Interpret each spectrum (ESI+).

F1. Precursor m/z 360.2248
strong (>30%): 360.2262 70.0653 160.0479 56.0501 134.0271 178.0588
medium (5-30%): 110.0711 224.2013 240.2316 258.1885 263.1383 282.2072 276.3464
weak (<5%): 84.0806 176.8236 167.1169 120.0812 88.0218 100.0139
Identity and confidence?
Tentatively 2-(dodecanoylamino)-3-(1H-imidazol-5-yl)propanoic acid, CCCCCCCCCCCC(=O)NC(Cc1cnc[nH]1)C(=O)O or a related isomer (C18H31N3O3, [M+Na]+). This ion alone may not settle the call. It comes off at 334 s.
Fragment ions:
- 56.0501 C3H6N+
- 70.0653 C4H8N+
- 84.0806 C5H10N+
- 110.0711 C5H8N3+
- 120.0812 C8H10N+
- 160.0479 C6H7N3NaO+
- 167.1169 C9H15N2O+
- 178.0588 C6H9N3NaO2+
- 224.2013 C14H26NO+
- 240.2316 C15H30NO+
- 263.1383 C14H19N2O3+
- 282.2072 C16H28NO3+
- 360.2262 precursor

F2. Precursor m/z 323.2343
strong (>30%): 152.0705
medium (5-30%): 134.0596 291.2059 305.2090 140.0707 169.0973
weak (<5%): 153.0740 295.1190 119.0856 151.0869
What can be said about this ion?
By mass alone: 169.0973 C8H13N2O2+, 152.0705 C8H10NO2+, 140.0707 C7H10NO2+. It comes off at 339 s.

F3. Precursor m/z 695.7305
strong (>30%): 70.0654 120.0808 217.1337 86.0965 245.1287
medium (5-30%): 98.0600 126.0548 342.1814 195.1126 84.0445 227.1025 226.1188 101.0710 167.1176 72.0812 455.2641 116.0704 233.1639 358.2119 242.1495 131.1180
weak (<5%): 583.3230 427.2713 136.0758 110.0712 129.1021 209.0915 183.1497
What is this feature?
By mass alone: 167.1176 C9H15N2O+, 131.1180 C6H15N2O+, 126.0548 C6H8NO2+, 120.0808 C8H10N+, 116.0704 C5H10NO2+, 101.0710 C4H9N2O+, 98.0600 C5H8NO+, 86.0965 C5H12N+, 84.0445 C4H6NO+, 72.0812 C4H10N+, 70.0654 C4H8N+. It comes off at 303 s.

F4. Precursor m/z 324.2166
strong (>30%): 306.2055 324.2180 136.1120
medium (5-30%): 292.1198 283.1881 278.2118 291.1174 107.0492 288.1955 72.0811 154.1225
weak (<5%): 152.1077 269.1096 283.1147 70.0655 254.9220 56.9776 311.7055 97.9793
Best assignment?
Ion C18H30NO4+, likely [M+H]+ of C18H29NO4; structure open. It comes off at 332 s.
Fragment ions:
- 72.0811 C4H10N+
- 107.0492 C7H7O+
- 136.1120 C9H14N+
- 152.1077 C9H14NO+
- 154.1225 C9H16NO+
- 278.2118 C17H28NO2+
- 288.1955 C18H26NO2+
- 306.2055 C18H28NO3+
- 324.2180 precursor

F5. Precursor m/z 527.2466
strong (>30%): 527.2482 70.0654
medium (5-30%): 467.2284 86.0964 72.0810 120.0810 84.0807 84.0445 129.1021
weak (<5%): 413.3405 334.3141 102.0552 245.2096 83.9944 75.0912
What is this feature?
Ion C25H36N4NaO7+, likely [M+Na]+ of C25H36N4O7; structure open. This ion alone may not settle the call. It comes off at 327 s.
Fragment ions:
- 70.0654 C4H8N+
- 72.0810 C4H10N+
- 75.0912 C3H11N2+
- 84.0445 C4H6NO+
- 84.0807 C5H10N+
- 86.0964 C5H12N+
- 102.0552 C4H8NO2+
- 120.0810 C8H10N+
- 129.1021 C6H13N2O+
- 527.2482 precursor

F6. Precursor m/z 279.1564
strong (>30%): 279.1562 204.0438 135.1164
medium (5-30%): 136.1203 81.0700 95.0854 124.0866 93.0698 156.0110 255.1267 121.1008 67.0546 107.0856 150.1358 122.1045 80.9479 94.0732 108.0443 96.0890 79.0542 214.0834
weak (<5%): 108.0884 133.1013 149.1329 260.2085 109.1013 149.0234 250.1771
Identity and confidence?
The ion is C14H24NaO4+. This ion alone may not settle the call. It comes off at 340 s.
Fragment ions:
- 67.0546 C5H7+
- 79.0542 C6H7+
- 81.0700 C6H9+
- 93.0698 C7H9+
- 95.0854 C7H11+
- 107.0856 C8H11+
- 109.1013 C8H13+
- 121.1008 C9H13+
- 133.1013 C10H13+
- 135.1164 C10H15+
- 149.1329 C11H17+
- 279.1562 precursor

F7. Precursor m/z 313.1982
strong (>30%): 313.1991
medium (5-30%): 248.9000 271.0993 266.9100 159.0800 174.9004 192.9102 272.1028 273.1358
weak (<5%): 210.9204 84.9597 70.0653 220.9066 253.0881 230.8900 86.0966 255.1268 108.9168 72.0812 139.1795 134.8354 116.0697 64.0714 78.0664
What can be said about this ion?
By mass alone: 86.0966 C5H12N+, 72.0812 C4H10N+, 70.0653 C4H8N+. It comes off at 344 s.

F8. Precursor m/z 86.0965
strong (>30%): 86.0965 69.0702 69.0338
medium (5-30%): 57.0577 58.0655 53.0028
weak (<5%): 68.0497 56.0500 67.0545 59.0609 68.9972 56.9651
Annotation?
Ion C5H12N+, likely [M+H]+ of C5H11N; structure open. It comes off at 345 s.
Candidates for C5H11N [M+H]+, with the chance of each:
- pentan-2-imine, CCCC(C)=N, p=0.15
- Piperidine, C1CCNCC1, p=0.10
- none of these, p=0.75
Fragment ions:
- 56.0500 C3H6N+
- 58.0655 C3H8N+
- 69.0702 C5H9+
- 86.0965 precursor

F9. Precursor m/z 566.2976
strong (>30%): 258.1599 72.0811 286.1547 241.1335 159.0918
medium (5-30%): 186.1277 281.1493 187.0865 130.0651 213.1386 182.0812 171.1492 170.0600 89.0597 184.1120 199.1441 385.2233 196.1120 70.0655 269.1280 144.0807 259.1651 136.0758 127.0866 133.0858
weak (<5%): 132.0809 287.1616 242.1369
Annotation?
Tentatively Psegynamide C, CC(C)C(NC(=O)C(N)Cc1c[nH]c2ccccc12)C(=O)NC(C(=O)NC(Cc1ccc(O)cc1)C(=O)O)C(C)C or a related isomer (C30H39N5O6, [M+H]+). It comes off at 293 s.
Candidates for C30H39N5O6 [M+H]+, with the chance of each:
- Psegynamide C, CC(C)C(NC(=O)C(N)Cc1c[nH]c2ccccc12)C(=O)NC(C(=O)NC(Cc1ccc(O)cc1)C(=O)O)C(C)C, p=0.65
- none of these, p=0.35
Fragment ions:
- 70.0655 C4H8N+
- 72.0811 C4H10N+
- 127.0866 C6H11N2O+
- 130.0651 C9H8N+
- 132.0809 C9H10N+
- 136.0758 C8H10NO+
- 144.0807 C10H10N+
- 159.0918 C10H11N2+
- 170.0600 C11H8NO+
- 171.1492 C9H19N2O+
- 182.0812 C9H12NO3+
- 184.1120 C13H14N+
- 186.1277 C13H16N+
- 187.0865 C11H11N2O+
- 196.1120 C14H14N+
- 199.1441 C10H19N2O2+
- 213.1386 C14H17N2+
- 241.1335 C15H17N2O+
- 258.1599 C15H20N3O+
- 269.1280 C16H17N2O2+
- 281.1493 C14H21N2O4+
- 286.1547 C16H20N3O2+
- 385.2233 C21H29N4O3+

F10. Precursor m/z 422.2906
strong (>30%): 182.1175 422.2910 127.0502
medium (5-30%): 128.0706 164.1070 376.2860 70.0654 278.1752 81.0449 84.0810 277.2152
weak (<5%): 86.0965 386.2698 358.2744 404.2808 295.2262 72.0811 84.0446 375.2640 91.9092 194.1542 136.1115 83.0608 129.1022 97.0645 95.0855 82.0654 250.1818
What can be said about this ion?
Best ion formula, uncertain: C24H40NO5+. A better scan would help confirm this. It comes off at 324 s.
Fragment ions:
- 70.0654 C4H8N+
- 84.0810 C5H10N+
- 86.0965 C5H12N+
- 128.0706 C6H10NO2+
- 164.1070 C10H14NO+
- 182.1175 C10H16NO2+
- 277.2152 C18H29O2+
- 278.1752 C16H24NO3+
- 358.2744 C23H36NO2+
- 376.2860 C23H38NO3+
- 386.2698 C24H36NO3+
- 422.2910 precursor

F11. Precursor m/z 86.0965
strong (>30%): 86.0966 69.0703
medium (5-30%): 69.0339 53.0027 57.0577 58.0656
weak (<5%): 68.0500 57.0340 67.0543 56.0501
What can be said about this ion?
Ion C5H12N+, likely [M+H]+ of C5H11N; structure open. It comes off at 279 s.
Candidates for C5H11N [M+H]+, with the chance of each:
- pentan-2-imine, CCCC(C)=N, p=0.07
- Piperidine, C1CCNCC1, p=0.07
- none of these, p=0.86
Fragment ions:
- 58.0656 C3H8N+
- 69.0703 C5H9+
- 86.0966 precursor

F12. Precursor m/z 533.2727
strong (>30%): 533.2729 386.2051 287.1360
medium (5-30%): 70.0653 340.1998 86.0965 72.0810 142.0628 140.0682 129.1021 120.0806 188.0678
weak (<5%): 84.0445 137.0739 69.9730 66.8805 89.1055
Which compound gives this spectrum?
Tentatively Bilaid A, CC(C)C(NC(=O)C(N)Cc1ccccc1)C(=O)NC(C(=O)NC(Cc1ccccc1)C(=O)O)C(C)C or a related isomer (C28H38N4O5, [M+Na]+). It comes off at 322 s.
Candidates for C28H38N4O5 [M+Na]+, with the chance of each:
- Bilaid A, CC(C)C(NC(=O)C(N)Cc1ccccc1)C(=O)NC(C(=O)NC(Cc1ccccc1)C(=O)O)C(C)C, p=0.69
- none of these, p=0.31
Fragment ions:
- 70.0653 C4H8N+
- 72.0810 C4H10N+
- 84.0445 C4H6NO+
- 86.0965 C5H12N+
- 120.0806 C8H10N+
- 129.1021 C6H13N2O+
- 140.0682 C5H11NNaO2+
- 142.0628 C8H9NNa+
- 188.0678 C9H11NNaO2+
- 340.1998 C18H27N3NaO2+
- 386.2051 C19H29N3NaO4+
- 533.2729 precursor

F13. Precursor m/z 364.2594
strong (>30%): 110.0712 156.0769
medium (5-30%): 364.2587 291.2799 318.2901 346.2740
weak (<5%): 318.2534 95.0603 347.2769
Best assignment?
A weak lead: FA 14:1 amide of histidine, C20H33N3O3, [M+H]+. It comes off at 347 s.
Fragment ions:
- 95.0603 C5H7N2+
- 110.0712 C5H8N3+
- 156.0769 C6H10N3O2+
- 318.2534 C19H32N3O+
- 364.2587 precursor

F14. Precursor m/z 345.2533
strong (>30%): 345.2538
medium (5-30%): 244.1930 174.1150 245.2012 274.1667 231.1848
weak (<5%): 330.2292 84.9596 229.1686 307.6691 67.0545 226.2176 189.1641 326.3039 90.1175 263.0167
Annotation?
Ion C21H33N2O2+, likely [M+H]+ of C21H32N2O2; structure open. It comes off at 347 s.
Fragment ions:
- 67.0545 C5H7+
- 174.1150 C11H14N2+•
- 189.1641 C14H21+
- 231.1848 C15H23N2+
- 244.1930 C16H24N2+•
- 245.2012 C16H25N2+
- 274.1667 C16H22N2O2+•
- 330.2292 C20H30N2O2+•
- 345.2538 precursor

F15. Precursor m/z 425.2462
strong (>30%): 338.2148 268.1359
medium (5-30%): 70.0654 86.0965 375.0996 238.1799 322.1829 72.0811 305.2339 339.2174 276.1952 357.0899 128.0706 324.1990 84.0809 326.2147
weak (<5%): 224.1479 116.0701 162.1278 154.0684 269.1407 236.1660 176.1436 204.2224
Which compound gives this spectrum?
Candidate ion formulas, none certain: C22H37N2O4S+ (score 0.57, explains 83%). Top candidate: [M+H]+ of C22H36N2O4S. If C22H37N2O4S+: fragments: 338.2148 C19H32NO2S+, 326.2147 C18H32NO2S+, 324.1990 C18H30NO2S+, 322.1829 C18H28NO2S+, 276.1952 C17H26NO2+, 268.1359 C14H22NO2S+, 238.1799 C14H24NO2+, 162.1278 C11H16N+, 154.0684 C8H12NS+, 128.0706 C6H10NO2+, 116.0701 C5H10NO2+, 86.0965 C5H12N+, 84.0809 C5H10N+, 72.0811 C4H10N+, 70.0654 C4H8N+. It comes off at 345 s.

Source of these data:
Organism: Escherichia coli
Mass spectrometer: Q Exactive
Preparation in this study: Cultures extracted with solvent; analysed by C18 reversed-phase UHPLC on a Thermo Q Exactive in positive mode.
Method: C18 RP-UHPLC positive, Q Exactive
Study: cheese cultures - Jan 2018
